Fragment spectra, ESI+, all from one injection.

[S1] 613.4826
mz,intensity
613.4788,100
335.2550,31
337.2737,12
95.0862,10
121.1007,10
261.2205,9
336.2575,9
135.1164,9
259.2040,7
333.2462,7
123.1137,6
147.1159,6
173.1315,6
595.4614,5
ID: Likely formula C39H64O5 ([M+H]+, ion C39H65O5+). Class: Glycerolipids. Eluted at 15.5 min.
Assigned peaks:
  m/z 95.0862 C7H11+
  m/z 135.1164 C10H15+
  m/z 147.1159 C11H15+
  m/z 173.1315 C13H17+
  m/z 259.2040 C18H27O+
  m/z 261.2205 C18H29O+
  m/z 335.2550 C21H35O3+
  m/z 337.2737 C21H37O3+
  m/z 613.4788 C39H65O5+ precursor

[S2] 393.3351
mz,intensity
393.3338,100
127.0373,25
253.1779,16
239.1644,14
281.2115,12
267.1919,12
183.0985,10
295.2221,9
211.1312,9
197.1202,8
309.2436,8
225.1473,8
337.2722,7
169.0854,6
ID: Best ion formula, uncertain: C25H45O3+. A better scan would help confirm this. Eluted at 15.5 min.

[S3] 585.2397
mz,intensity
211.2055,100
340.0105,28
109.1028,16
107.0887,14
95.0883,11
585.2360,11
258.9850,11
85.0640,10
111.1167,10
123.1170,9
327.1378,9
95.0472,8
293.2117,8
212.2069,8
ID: Fragments with one fitting formula: 123.1170 C9H15+, 111.1167 C8H15+. Eluted at 15.5 min.

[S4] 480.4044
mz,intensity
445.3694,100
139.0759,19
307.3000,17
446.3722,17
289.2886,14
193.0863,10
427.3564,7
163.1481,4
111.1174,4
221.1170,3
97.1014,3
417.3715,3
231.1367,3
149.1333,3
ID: Likely formula C29H50O4 ([M+NH4]+, ion C29H54NO4+). Eluted at 15.6 min.

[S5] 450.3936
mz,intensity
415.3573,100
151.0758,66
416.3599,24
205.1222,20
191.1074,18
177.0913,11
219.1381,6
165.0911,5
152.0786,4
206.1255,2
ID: Likely formula C28H48O3 ([M+NH4]+, ion C28H52NO3+). Eluted at 15.7 min.
Assigned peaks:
  m/z 151.0758 C9H11O2+
  m/z 165.0911 C10H13O2+
  m/z 177.0913 C11H13O2+
  m/z 205.1222 C13H17O2+
  m/z 219.1381 C14H19O2+
  m/z 415.3573 C28H47O2+ (loss of H2O + NH3)

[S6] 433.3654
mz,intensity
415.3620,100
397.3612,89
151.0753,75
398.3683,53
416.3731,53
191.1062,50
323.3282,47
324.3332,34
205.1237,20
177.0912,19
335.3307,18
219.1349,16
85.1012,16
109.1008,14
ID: Best ion formula, uncertain: C28H49O3+. A better scan would help confirm this. Much of the strong signal is not assigned to this ion. Eluted at 15.7 min.

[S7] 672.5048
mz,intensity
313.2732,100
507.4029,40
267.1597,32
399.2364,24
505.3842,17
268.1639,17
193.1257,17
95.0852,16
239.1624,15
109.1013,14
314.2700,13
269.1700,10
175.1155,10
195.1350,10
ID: Fragments with one fitting formula: 109.1013 C8H13+, 95.0852 C7H11+. Eluted at 15.7 min.

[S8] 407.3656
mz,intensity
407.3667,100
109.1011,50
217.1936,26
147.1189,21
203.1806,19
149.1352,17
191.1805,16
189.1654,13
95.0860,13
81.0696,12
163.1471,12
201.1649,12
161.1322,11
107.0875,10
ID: Likely formula C30H50O2 ([M+H-2H2O]+, ion C30H47+). A better scan would help confirm this. Eluted at 15.7 min.
Assigned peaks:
  m/z 81.0696 C6H9+
  m/z 95.0860 C7H11+
  m/z 109.1011 C8H13+
  m/z 161.1322 C12H17+
  m/z 163.1471 C12H19+
  m/z 217.1936 C16H25+
  m/z 407.3667 C30H47+ precursor

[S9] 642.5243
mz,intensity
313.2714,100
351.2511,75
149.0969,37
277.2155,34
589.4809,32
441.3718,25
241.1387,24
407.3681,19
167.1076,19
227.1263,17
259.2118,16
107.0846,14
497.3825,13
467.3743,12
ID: Fragments with one fitting formula: 107.0846 C8H11+. Eluted at 15.7 min.

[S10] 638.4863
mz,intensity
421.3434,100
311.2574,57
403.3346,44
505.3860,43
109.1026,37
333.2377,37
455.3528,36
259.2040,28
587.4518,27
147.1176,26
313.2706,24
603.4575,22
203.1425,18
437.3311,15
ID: Unknown. Eluted at 15.8 min.

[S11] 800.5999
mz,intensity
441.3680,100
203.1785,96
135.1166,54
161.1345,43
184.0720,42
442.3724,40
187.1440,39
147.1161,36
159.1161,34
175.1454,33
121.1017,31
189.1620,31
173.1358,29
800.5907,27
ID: Fragments with one fitting formula: 159.1161 C12H15+, 147.1161 C11H15+, 135.1166 C10H15+. Eluted at 15.8 min.

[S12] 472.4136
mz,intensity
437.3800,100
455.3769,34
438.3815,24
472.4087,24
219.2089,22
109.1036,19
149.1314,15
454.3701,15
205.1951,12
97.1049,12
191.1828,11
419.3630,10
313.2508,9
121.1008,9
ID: Likely formula C31H50O2 ([M+NH4]+, ion C31H54NO2+). Eluted at 15.8 min.

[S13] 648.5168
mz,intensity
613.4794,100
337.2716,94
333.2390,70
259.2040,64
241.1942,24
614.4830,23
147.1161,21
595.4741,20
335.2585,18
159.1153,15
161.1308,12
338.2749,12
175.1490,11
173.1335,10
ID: Best ion formula, uncertain: C39H70NO6+. Eluted at 15.8 min.
Assigned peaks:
  m/z 147.1161 C11H15+
  m/z 159.1153 C12H15+
  m/z 241.1942 C18H25+
  m/z 259.2040 C18H27O+
  m/z 333.2390 C21H33O3+
  m/z 335.2585 C21H35O3+
  m/z 337.2716 C21H37O3+
  m/z 613.4794 C39H65O5+ (loss of H2O + NH3)

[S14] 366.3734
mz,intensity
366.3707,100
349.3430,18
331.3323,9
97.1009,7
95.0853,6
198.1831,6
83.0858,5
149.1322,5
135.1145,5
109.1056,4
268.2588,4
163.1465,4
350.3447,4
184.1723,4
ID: Best ion formula, uncertain: C24H48NO+. A better scan would help confirm this. Eluted at 15.8 min.

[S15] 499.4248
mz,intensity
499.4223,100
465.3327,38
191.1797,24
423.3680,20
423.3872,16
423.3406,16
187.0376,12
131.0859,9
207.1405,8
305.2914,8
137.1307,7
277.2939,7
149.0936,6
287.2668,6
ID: Fragments with one fitting formula: 131.0859 C10H11+. Eluted at 15.9 min.

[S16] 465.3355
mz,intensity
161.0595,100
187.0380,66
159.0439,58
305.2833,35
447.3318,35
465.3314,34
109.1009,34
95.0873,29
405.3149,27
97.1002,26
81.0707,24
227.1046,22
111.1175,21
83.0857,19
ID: Mass differences fit C2H4O2 to 405.3149. Fragments with one fitting formula: 111.1175 C8H15+, 109.1009 C8H13+, 97.1002 C7H13+, 83.0857 C6H11+. Eluted at 15.9 min.

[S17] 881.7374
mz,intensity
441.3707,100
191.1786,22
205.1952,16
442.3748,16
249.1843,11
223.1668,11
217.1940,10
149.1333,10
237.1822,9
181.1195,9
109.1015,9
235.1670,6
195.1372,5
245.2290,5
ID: Best ion formula, uncertain: C60H97O4+. Eluted at 15.9 min.
Assigned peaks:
  m/z 109.1015 C8H13+
  m/z 191.1786 C14H23+
  m/z 195.1372 C12H19O2+
  m/z 205.1952 C15H25+
  m/z 217.1940 C16H25+
  m/z 235.1670 C15H23O2+
  m/z 249.1843 C16H25O2+
  m/z 441.3707 C30H49O2+

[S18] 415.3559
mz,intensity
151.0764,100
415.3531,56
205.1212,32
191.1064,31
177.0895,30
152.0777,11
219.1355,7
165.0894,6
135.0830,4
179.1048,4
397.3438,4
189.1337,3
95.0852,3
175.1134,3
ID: Best ion formula, uncertain: C28H47O2+. Eluted at 15.9 min.

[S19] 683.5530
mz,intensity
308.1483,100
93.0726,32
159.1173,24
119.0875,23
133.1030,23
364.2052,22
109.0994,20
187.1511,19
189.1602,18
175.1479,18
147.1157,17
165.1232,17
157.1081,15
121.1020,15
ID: Fragments with one fitting formula: 159.1173 C12H15+, 147.1157 C11H15+. Eluted at 15.9 min.

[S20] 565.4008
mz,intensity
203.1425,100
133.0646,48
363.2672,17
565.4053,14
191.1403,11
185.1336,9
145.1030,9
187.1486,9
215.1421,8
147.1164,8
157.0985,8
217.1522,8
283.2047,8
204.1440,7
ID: Likely Canthaxanthin (Euglenanone), CC(C=CC=C(C)C=CC1=C(C)C(=O)CCC1(C)C)=CC=CC=C(C)C=CC=C(C)C=CC1=C(C)C(=O)CCC1(C)C (C40H52O2, [M+H]+). Class: Prenol lipids. Eluted at 16.0 min.
Chance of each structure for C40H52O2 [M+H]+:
  Canthaxanthin (Euglenanone), CC(C=CC=C(C)C=CC1=C(C)C(=O)CCC1(C)C)=CC=CC=C(C)C=CC=C(C)C=CC1=C(C)C(=O)CCC1(C)C: 0.70
  CC(C=CC=C(C)C=CC1=CC(=O)C(C)CC1(C)C)=CC=CC=C(C)C=CC=C(C)C=CC1=C(C)C(=O)CCC1(C)C: 0.05
  CC(C=CC=C(C)C=CC1=C(C)C(=O)CCC1(C)C)=CC=CC=C(C)C=CC=C(C)C=CC1C=C(C)C(=O)CC1(C)C: 0.03
  none of these: 0.22
Assigned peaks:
  m/z 133.0646 C9H9O+
  m/z 147.1164 C11H15+
  m/z 187.1486 C14H19+
  m/z 203.1425 C14H19O+ (*C=C(C)C=CC1=C(C)C(=O)CCC1(C)C)
  m/z 215.1421 C15H19O+
  m/z 283.2047 C20H27O+
  m/z 363.2672 C26H35O+
  m/z 565.4053 C40H53O2+ precursor

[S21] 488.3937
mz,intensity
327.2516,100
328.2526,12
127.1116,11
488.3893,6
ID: Best ion formula, uncertain: C27H54NO6+. Eluted at 16.1 min.
Assigned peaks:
  m/z 127.1116 C8H15O+
  m/z 327.2516 C19H35O4+
  m/z 488.3893 C27H54NO6+ precursor

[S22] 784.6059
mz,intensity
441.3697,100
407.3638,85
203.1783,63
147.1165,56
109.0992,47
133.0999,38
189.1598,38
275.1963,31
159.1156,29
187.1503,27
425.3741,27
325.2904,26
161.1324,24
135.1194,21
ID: Likely formula C48H78O7 ([M+NH4]+, ion C48H82NO7+). Eluted at 16.1 min.
Assigned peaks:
  m/z 147.1165 C11H15+
  m/z 159.1156 C12H15+
  m/z 161.1324 C12H17+
  m/z 203.1783 C15H23+
  m/z 407.3638 C30H47+
  m/z 425.3741 C30H49O+
  m/z 441.3697 C30H49O2+

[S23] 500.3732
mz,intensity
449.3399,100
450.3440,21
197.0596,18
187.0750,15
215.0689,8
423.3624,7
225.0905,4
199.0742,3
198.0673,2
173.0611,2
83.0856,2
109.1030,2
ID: Best ion formula, uncertain: C31H50NO4+. Eluted at 16.1 min.

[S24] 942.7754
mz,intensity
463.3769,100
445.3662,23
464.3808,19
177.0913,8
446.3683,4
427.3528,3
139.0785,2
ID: Likely formula C29H50O4 ([2M+NH4]+, ion C58H104NO8+). This ion alone may not settle the call. Eluted at 16.2 min.
Assigned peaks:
  m/z 177.0913 C11H13O2+
  m/z 445.3662 C29H49O3+
  m/z 463.3769 C29H51O4+

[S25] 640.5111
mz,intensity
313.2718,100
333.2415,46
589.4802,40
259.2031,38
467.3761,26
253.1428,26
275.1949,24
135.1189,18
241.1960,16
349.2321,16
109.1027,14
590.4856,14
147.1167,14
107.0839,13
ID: Fragments with one fitting formula: 147.1167 C11H15+. Eluted at 16.2 min.

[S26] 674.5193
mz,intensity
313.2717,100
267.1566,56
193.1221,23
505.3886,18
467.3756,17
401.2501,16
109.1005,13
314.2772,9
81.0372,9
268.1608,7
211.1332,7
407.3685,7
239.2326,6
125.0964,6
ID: Likely formula C37H68O9 ([M+NH4]+, ion C37H72NO9+). A better scan would help confirm this. Eluted at 16.2 min.
Assigned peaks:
  m/z 109.1005 C8H13+
  m/z 125.0964 C8H13O+
  m/z 193.1221 C12H17O2+
  m/z 211.1332 C12H19O3+
  m/z 267.1566 C15H23O4+
  m/z 313.2717 C19H37O3+
  m/z 401.2501 C21H37O7+

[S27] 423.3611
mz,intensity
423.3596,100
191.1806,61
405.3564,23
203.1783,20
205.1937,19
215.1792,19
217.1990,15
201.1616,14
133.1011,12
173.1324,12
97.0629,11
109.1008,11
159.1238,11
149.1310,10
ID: Composition C30H47O+; not identified further. Eluted at 16.2 min.

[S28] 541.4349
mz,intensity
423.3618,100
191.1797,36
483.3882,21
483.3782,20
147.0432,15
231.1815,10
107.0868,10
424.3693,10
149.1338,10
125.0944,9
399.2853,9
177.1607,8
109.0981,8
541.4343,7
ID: Best ion formula, uncertain: C34H57N2O3+. Eluted at 16.3 min.
Chance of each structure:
  CC(=O)OC1CCC2(C)C(CCC3(C)C2CC=C2C4C(C)C(C)CCC4(C(=O)NCCN)CCC23C)C1(C)C as [M+H]+: 0.15
  CC1(C(=O)NCCCCN)CCC2(C)CCC3(C)C(=CC(=O)C4C5(C)CCC(O)C(C)(C)C5CCC43C)C2C1 as [M+H]+: 0.09
  CC(=O)OC1CCC2(C)C(CCC3(C)C2CC=C2C4CC(C)(C)CCC4(C(=O)NCCN)CCC23C)C1(C)C as [M+H]+: 0.07
  CC(C)(O)C1CCC(C)(C2CCC3(C)C2C(O)CC2C4(C)CCC(NC(=O)C5CCN5)C(C)(C)C4CCC23C)O1 as [M+H-H2O]+: 0.03
  none of these: 0.66
Assigned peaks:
  m/z 147.0432 C9H7O2+
  m/z 191.1797 C14H23+
  m/z 399.2853 C26H39O3+
  m/z 423.3618 C30H47O+
  m/z 424.3693 C30H48O+•
  m/z 541.4343 C34H57N2O3+ precursor

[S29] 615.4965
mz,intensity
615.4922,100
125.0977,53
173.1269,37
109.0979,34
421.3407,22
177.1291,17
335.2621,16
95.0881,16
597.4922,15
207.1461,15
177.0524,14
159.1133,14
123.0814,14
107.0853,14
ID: Best ion formula, uncertain: C39H67O5+. A better scan would help confirm this. Much of the strong signal is not assigned to this ion. Eluted at 16.3 min.

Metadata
Source given for the study: eudicotyledons
Instrument: Maxis II q-TOF
Preparation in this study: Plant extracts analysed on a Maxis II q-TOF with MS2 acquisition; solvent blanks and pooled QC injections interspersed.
Dataset: Various plant parts
